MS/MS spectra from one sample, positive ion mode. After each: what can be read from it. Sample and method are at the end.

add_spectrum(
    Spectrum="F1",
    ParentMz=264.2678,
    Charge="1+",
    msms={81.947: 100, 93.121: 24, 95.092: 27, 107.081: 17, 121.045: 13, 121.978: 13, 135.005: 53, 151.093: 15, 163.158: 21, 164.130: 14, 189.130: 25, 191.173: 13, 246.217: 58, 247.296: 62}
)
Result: Tentative composition C18H34N+. Some main peaks are unassigned, so the spectrum may be mixed. Eluted at 3350 s.

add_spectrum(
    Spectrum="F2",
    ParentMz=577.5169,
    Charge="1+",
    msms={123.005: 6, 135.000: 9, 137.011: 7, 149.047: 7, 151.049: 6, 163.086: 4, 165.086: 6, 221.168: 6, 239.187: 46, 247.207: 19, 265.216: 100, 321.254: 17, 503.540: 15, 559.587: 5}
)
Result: Tentative composition C37H69O4+. Estimated probability 0.77. Eluted at 3353 s.

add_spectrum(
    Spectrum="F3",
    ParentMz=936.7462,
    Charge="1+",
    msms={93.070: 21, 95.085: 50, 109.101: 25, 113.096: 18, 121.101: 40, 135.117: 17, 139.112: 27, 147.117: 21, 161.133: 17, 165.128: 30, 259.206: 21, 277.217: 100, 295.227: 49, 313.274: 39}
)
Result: Tentative composition C55H102NO10+. Eluted at 3365 s.

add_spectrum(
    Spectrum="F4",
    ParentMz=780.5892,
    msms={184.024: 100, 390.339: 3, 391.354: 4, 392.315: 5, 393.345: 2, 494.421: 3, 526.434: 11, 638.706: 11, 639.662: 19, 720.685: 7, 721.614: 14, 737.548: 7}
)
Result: Tentative composition C45H83NO7P+. A better scan would help confirm this. Eluted at 3367 s.

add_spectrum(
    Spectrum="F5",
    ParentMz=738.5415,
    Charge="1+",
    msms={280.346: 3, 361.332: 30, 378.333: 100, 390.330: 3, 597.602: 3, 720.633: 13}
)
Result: The ion is C42H77NO7P+. A better scan would help confirm this. Eluted at 3372 s.

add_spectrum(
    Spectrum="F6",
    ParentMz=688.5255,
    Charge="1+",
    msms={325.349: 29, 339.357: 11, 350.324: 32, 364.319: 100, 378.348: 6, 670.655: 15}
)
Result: The ion is C38H75NO7P+. A better scan would help confirm this. Eluted at 3376 s.

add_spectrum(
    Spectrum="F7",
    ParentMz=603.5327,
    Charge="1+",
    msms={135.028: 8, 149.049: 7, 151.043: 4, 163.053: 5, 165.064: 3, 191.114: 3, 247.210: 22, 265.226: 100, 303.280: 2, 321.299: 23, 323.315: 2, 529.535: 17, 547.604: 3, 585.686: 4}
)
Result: Mass differences fit C2H2O3 to 529.535. Tentative composition C39H71O4+. Some main peaks are unassigned, so the spectrum may be mixed. Eluted at 3377 s.

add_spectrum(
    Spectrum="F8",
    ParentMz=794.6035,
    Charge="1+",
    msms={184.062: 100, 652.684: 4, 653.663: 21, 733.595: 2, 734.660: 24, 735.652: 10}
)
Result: Tentative composition C46H85NO7P+. A better scan would help confirm this. Eluted at 3389 s.

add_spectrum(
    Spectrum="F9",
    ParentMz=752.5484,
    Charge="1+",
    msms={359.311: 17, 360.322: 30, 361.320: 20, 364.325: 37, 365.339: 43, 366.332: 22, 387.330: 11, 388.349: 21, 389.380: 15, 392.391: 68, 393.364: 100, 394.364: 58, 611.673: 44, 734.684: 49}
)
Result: The ion is C43H77NO7P+. The selected precursor is its M+2 isotope peak. Eluted at 3391 s.

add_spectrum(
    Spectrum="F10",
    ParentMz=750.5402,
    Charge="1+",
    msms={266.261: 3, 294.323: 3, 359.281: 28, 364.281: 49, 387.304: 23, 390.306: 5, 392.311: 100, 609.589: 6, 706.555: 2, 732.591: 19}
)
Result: Tentative composition C43H77NO7P+. A better scan would help confirm this. Eluted at 3393 s.

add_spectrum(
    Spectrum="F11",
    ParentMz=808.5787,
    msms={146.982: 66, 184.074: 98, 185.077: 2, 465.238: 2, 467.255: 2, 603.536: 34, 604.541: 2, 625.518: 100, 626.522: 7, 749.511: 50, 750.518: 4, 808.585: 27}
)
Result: Mass differences fit C3H9N to 749.511. Tentative composition C44H84NNaO8P+. A better scan would help confirm this. Estimated probability 0.64. Eluted at 3402 s.

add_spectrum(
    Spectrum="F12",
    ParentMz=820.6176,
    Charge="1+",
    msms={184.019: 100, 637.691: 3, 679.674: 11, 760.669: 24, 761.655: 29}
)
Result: Tentative composition C48H87NO7P+. A better scan would help confirm this. Some main peaks are unassigned, so the spectrum may be mixed. Eluted at 3403 s.

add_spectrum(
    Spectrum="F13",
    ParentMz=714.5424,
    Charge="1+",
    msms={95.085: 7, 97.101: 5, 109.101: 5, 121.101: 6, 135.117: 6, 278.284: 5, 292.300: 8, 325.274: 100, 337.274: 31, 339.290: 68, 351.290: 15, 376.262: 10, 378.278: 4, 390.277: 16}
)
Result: C40H77NO7P+; most likely C40H76NO7P as [M+H]+. No structure assigned. Class: Glycerophospholipids. Estimated probability 0.99. Eluted at 3407 s.

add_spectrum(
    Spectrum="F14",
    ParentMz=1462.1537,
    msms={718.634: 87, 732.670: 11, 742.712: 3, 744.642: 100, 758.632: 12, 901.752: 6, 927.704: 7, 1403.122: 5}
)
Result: Tentative composition C80H164N2NaO14P2+. Another ion of the same compound would help confirm this. Some main peaks are unassigned, so the spectrum may be mixed. Eluted at 3424 s.

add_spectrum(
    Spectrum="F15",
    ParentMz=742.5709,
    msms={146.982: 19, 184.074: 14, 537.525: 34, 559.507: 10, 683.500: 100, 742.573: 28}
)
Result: Mass differences fit C3H9N to 683.500. Tentative composition C40H82NNaO7P+. Estimated probability 0.71. Eluted at 3425 s.

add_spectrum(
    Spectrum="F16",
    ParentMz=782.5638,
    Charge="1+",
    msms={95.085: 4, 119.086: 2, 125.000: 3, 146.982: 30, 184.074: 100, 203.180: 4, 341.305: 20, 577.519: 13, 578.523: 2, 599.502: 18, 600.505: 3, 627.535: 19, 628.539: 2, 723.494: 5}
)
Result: Tentative composition C42H82NNaO8P+. Estimated probability 0.64. Eluted at 3426 s.

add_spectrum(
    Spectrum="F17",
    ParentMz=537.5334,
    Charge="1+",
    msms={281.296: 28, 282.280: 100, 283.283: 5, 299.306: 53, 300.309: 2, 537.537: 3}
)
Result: [M+H]+ of C34H68N2O2; a weak lead is N-[2-(hexadecanoylamino)ethyl]hexadecanamide, CCCCCCCCCCCCCCCC(=O)NCCNC(=O)CCCCCCCCCCCCCCC or something close to it. Class: Fatty Acyls. Estimated probability 0.68. Eluted at 3435 s.
Structure candidates for C34H68N2O2 [M+H]+, most likely first: N-[2-(hexadecanoylamino)ethyl]hexadecanamide, CCCCCCCCCCCCCCCC(=O)NCCNC(=O)CCCCCCCCCCCCCCC, p=68%; other, p=32%

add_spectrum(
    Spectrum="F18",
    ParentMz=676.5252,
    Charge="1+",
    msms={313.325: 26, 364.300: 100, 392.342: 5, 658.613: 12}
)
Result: [M+H]+ of PE O-32:1, C37H74NO7P. A better scan would help confirm this. Estimated probability 0.91. Eluted at 3437 s.

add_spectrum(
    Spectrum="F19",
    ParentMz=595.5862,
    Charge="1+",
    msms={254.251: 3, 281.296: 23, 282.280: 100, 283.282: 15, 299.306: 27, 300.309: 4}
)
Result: Candidate ion formulas, none certain: C36H75N4O2+, score 0.10. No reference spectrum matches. Eluted at 3442 s.

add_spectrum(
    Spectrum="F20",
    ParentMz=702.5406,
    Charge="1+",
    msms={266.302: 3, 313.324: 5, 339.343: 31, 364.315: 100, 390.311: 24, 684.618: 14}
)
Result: The ion is C39H77NO7P+. A better scan would help confirm this. Eluted at 3444 s.

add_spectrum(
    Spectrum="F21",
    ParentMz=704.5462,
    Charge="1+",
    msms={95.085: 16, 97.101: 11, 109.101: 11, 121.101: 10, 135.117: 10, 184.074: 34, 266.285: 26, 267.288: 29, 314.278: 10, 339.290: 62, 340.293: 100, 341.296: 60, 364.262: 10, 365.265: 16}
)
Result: Small ions: 135.117 C10H15+, 121.101 C9H13+, 109.101 C8H13+, 97.101 C7H13+, 95.085 C7H11+. No formula scored well. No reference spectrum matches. Eluted at 3450 s.

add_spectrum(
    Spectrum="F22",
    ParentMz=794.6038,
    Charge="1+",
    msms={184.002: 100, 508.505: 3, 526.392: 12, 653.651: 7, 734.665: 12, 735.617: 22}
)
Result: C46H85NO7P+; most likely C46H84NO7P as [M+H]+. No structure assigned. Class: Glycerophospholipids. Estimated probability 0.85. Eluted at 3452 s.

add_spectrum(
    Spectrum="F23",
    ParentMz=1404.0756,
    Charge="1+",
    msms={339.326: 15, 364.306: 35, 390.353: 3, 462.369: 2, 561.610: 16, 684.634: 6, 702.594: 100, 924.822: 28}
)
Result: Tentative composition C78H153N2O14P2+. Another ion of the same compound would help confirm this. Some main peaks are unassigned, so the spectrum may be mixed. Eluted at 3453 s.

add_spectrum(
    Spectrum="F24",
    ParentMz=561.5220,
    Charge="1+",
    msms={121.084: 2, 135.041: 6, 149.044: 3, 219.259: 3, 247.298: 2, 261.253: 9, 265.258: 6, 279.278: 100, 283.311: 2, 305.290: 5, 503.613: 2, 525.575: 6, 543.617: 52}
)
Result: Tentative composition C37H69O3+. A better scan would help confirm this. Some main peaks are unassigned, so the spectrum may be mixed. Eluted at 3456 s.

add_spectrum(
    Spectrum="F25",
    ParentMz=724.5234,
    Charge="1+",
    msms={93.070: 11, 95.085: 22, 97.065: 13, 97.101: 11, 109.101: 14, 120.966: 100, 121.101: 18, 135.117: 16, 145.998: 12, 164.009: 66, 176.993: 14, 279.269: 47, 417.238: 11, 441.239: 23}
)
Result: The ion is C39H76NNaO7P+. Class: Glycerophospholipids. Estimated probability 0.95. Eluted at 3457 s.

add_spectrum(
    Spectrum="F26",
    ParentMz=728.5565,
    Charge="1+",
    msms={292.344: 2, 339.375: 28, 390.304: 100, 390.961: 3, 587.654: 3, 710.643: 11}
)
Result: A weak lead: PE 36:1, C41H80NO8P, [M+H-H2O]+. A better scan would help confirm this. Estimated probability 0.67. Eluted at 3465 s.

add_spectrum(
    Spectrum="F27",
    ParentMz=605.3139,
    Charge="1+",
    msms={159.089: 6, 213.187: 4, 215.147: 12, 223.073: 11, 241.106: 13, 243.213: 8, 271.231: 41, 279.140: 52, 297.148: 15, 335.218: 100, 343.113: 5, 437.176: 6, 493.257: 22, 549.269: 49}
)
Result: The ion is C33H51O6P2+. A better scan would help confirm this. Eluted at 3468 s.

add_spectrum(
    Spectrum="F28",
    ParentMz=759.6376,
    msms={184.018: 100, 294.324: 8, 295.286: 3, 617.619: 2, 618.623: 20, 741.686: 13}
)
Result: Mass differences fit C2H8NO4P to 618.623. Tentative composition C43H88N2O6P+. A better scan would help confirm this. Eluted at 3468 s.

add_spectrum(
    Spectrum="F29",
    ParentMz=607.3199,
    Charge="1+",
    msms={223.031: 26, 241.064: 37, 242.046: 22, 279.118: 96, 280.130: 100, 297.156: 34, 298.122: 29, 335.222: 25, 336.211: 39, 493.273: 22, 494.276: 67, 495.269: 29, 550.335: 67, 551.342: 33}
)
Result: Tentative composition C33H51O6P2+. The selected precursor is its M+2 isotope peak. Eluted at 3471 s.

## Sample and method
Sample origin: Homo sapiens
Mass spectrometer: LTQ Orbitrap Velos
Sample: material: Calu-3 2B4 cells; time: 24 hours; treatment: MERS-CoV delta35 mutant infection; method: lipidomics, positive mode
Title: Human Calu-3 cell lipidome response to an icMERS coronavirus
